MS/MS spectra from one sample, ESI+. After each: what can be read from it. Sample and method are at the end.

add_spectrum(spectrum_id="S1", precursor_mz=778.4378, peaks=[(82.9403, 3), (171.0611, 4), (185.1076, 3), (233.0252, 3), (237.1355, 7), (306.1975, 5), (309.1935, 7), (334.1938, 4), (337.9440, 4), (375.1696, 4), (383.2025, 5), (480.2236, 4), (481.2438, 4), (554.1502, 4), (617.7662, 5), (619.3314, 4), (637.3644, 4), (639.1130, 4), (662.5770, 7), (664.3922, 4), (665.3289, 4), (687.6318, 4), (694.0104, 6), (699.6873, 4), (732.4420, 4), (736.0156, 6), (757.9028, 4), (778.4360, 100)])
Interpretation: Ion formula probably C32H69NNaO18+. This ion alone may not settle the call. It comes off at 3.0 min.

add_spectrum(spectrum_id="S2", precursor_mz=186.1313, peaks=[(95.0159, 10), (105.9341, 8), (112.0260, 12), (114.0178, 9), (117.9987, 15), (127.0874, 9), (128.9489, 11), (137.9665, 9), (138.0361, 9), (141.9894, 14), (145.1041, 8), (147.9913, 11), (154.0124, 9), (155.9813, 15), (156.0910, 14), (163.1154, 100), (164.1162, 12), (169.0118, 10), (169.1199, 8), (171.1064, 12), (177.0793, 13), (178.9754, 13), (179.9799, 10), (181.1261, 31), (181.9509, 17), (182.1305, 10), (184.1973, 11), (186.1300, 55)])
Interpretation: Not annotated. It comes off at 4.0 min.

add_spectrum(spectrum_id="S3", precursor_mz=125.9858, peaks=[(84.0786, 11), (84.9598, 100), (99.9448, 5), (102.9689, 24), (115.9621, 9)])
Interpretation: Likely calcium adduct ion: CaC3H4NO2+. It comes off at 14.9 min.

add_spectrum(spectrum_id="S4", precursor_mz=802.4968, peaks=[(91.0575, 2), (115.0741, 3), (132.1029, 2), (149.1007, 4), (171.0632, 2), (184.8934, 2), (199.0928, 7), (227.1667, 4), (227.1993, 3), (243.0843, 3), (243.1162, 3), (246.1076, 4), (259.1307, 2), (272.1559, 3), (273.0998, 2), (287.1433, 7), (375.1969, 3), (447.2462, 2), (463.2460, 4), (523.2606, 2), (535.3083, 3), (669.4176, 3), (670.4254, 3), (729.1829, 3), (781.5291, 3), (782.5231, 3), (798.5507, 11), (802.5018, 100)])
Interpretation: Fragments with one fitting formula: 132.1029 C6H14NO2+. It comes off at 12.3 min.

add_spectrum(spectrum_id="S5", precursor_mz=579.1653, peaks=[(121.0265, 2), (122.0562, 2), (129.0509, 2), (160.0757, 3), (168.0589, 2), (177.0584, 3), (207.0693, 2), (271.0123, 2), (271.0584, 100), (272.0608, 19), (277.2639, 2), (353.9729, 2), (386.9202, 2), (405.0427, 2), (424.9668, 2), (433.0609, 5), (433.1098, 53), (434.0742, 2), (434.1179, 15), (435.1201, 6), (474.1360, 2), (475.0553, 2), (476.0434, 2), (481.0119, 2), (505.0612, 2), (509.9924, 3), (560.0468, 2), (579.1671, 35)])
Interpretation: [M+H]+ of C27H30O14; a weak lead is Isorhoifolin, CC1OC(OCC2OC(Oc3cc(O)c4c(=O)cc(-c5ccc(O)cc5)oc4c3)C(O)C(O)C2O)C(O)C(O)C1O or something close to it. It comes off at 2.7 min.
Ranked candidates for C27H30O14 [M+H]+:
Isorhoifolin, CC1OC(OCC2OC(Oc3cc(O)c4c(=O)cc(-c5ccc(O)cc5)oc4c3)C(O)C(O)C2O)C(O)C(O)C1O: 0.66
none of these: 0.34
Assigned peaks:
271.0584 = C15H11O5+
433.0609 = C16H17O14+
433.1098 = C21H21O10+
579.1671 = C27H31O14+ (precursor)

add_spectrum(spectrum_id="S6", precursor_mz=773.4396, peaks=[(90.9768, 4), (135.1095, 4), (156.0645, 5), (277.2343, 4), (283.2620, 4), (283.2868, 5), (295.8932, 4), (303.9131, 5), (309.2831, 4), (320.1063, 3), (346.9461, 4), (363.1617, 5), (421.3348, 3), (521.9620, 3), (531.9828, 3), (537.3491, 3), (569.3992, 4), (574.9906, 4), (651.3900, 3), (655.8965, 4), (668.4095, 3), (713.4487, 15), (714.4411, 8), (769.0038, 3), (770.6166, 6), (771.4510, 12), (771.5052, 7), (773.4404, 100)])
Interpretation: Ion formula probably C41H66NaO12+. A better scan would help confirm this. It comes off at 14.0 min.

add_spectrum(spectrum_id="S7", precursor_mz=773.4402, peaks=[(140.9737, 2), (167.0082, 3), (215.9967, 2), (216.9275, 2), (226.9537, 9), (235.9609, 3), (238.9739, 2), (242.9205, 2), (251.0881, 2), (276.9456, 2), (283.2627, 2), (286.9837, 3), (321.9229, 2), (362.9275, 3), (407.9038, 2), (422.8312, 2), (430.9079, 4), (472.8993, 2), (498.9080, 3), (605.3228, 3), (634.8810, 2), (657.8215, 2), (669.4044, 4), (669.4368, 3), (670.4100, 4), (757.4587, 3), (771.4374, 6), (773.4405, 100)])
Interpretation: Ion formula probably C41H66NaO12+. A better scan would help confirm this. It comes off at 14.6 min.

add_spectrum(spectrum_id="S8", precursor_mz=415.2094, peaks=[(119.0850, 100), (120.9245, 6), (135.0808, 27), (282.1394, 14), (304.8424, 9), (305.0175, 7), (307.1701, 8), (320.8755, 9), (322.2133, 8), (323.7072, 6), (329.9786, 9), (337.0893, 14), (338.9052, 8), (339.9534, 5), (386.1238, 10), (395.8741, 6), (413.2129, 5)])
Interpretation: C24H31O6+; most likely C24H30O6 as [M+H]+. No structure assigned. A better scan would help confirm this. It comes off at 6.2 min.
Assigned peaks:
119.0850 = C9H11+
135.0808 = C9H11O+
307.1701 = C21H23O2+

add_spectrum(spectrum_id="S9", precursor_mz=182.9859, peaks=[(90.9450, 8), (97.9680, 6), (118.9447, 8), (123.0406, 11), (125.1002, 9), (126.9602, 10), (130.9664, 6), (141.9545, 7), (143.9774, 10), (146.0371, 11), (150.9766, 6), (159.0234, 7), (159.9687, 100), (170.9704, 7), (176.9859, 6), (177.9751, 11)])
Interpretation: Reads as inorganic or metal-containing ion. A better scan would help confirm this. It comes off at 2.1 min.

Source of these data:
Sample origin: Citrus sinensis
MS platform: maXis 4G
Extract: ethanol (100%)
Material: leaf
Title: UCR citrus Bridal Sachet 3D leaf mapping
Keywords: citrus, orange, HLB, greening, leaf
